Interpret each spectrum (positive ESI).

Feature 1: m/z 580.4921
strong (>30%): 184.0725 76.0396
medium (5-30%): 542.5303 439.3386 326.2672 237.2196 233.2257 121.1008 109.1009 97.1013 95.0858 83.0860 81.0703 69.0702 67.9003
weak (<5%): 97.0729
Fragments with one fitting formula: 121.1008 C9H13+, 109.1009 C8H13+, 97.1013 C7H13+, 95.0858 C7H11+, 83.0860 C6H11+, 81.0703 C6H9+, 76.0396 C2H6NO2+, 69.0702 C5H9+. Retention 26.1 min.

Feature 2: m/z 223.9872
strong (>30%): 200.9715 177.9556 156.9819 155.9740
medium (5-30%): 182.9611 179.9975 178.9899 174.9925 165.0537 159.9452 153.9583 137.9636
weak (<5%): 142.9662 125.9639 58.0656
Likely inorganic or metal-containing ion. Retention 26.1 min.

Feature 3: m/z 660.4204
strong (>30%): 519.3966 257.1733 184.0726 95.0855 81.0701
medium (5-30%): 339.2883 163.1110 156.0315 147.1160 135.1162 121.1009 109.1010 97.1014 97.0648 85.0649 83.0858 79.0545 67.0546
Best ion formula, uncertain: C34H63NO9P+. Retention 26.1 min.
Peak formulas, by exact mass: 519.3966 = C32H56O3P+ (loss of C2H7NO6) | 339.2883 = C21H39O3+ | 184.0726 = C5H15NO4P+ | 163.1110 = C11H15O+ | 147.1160 = C11H15+ | 135.1162 = C10H15+ | 121.1009 = C9H13+ | 109.1010 = C8H13+ | 97.1014 = C7H13+ | 97.0648 = C6H9O+ | 95.0855 = C7H11+ | 85.0649 = C5H9O+ | 83.0858 = C6H11+ | 81.0701 = C6H9+ | 79.0545 = C6H7+ | 67.0546 = C5H7+

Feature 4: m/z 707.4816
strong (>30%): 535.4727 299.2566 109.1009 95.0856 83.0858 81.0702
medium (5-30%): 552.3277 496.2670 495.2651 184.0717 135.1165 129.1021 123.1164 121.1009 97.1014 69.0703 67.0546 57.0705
Fragments with one fitting formula: 135.1165 C10H15+, 129.1021 C6H13N2O+, 121.1009 C9H13+, 109.1009 C8H13+, 97.1014 C7H13+, 95.0856 C7H11+, 83.0858 C6H11+, 81.0702 C6H9+, 69.0703 C5H9+, 67.0546 C5H7+. Retention 26.1 min.

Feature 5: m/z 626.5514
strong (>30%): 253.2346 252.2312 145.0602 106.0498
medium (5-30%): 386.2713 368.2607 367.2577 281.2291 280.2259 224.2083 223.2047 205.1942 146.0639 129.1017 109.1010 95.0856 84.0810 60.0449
Tentatively CCCCCCCCCCCCCCCC(=O)OC(CCCCCCCC)CCCCCCC(=O)NC(CCCN)C(=O)O or a related isomer (C37H72N2O5, [M+H]+). Class: Carboxylic acids and derivatives. The selected precursor is its M+1 isotope peak. Retention 26.1 min.

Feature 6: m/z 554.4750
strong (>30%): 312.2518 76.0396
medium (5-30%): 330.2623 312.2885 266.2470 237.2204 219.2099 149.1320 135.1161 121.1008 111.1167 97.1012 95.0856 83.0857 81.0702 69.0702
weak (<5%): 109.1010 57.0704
Tentatively CC(C)CCCCCCCCCCCC(=O)OC(CCCCCCCCCCC(C)C)CC(=O)NCC(=O)O or a related isomer (C33H63NO5, [M+H]+). Class: Carboxylic acids and derivatives. Retention 26.2 min.
Chance of each structure for C33H63NO5 [M+H]+: 0.15 Topostin B-553, CCCCCCCCCCCCCC(CC(=O)NCC(=O)O)OC(=O)CCCCCCCCCCCC(C)C | 0.12 CC(C)CCCCCCCCCCCC(=O)OC(CCCCCCCCCCC(C)C)CC(=O)NCC(=O)O | 0.73 none of these
Peak formulas, by exact mass: 312.2885 = C19H38NO2+ | 266.2470 = C17H32NO+ | 237.2204 = C16H29O+ | 219.2099 = C16H27+ | 149.1320 = C11H17+ | 135.1161 = C10H15+ | 121.1008 = C9H13+ | 111.1167 = C8H15+ | 109.1010 = C8H13+ | 97.1012 = C7H13+ | 95.0856 = C7H11+ | 83.0857 = C6H11+ | 81.0702 = C6H9+ | 76.0396 = C2H6NO2+ | 69.0702 = C5H9+ | 57.0704 = C4H9+

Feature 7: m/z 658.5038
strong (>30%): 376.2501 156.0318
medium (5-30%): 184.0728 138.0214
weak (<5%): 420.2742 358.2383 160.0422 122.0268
Best ion formula, uncertain: C36H69N2O8+. The selected precursor is its M+1 isotope peak. Retention 26.2 min.

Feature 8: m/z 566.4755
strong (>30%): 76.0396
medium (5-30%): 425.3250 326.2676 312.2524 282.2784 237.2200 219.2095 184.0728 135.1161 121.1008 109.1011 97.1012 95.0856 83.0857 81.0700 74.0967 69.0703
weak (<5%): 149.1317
Tentatively CCCCCC=CCCCCCCCC(=O)OC(CCCCCCCC)CCCCCCCC(=O)NCC(=O)O or a related isomer (C34H63NO5, [M+H]+). Class: Carboxylic acids and derivatives. Retention 26.2 min.
Chance of each structure for C34H63NO5 [M+H]+: 0.21 CC(C)CCCCCCCC=CCCC(=O)OC(CCCCCCCCCCCC(C)C)CC(=O)NCC(=O)O | 0.07 CCCCCC=CCCCCCCCC(=O)OC(CCCCCCCC)CCCCCCCC(=O)NCC(=O)O | 0.03 2-[8-[(Z)-hexadec-9-enoyl]oxyhexadecanoylamino]acetic acid, CCCCCCC=CCCCCCCCC(=O)OC(CCCCCCCC)CCCCCCC(=O)NCC(=O)O | 0.69 none of these
Peak formulas, by exact mass: 425.3250 = C25H45O5+ (loss of C9H19N) | 326.2676 = C19H36NO3+ | 312.2524 = C18H34NO3+ | 282.2784 = C18H36NO+ | 237.2200 = C16H29O+ | 219.2095 = C16H27+ | 184.0728 = C9H12O4+• | 149.1317 = C11H17+ | 135.1161 = C10H15+ | 121.1008 = C9H13+ | 109.1011 = C8H13+ | 97.1012 = C7H13+ | 95.0856 = C7H11+ | 83.0857 = C6H11+ | 81.0700 = C6H9+ | 76.0396 = C2H6NO2+ | 74.0967 = C4H12N+ | 69.0703 = C5H9+

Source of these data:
Organism: Maribacter aestuarii
MS platform: Q Exactive Plus
Preparation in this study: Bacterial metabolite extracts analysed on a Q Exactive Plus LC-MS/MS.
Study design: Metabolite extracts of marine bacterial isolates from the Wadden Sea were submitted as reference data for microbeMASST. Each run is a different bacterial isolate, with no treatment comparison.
Setting: Wadden Sea isolate
Material: bacterial metabolite extract
Data set: microbeMASST submission MPI Bremen
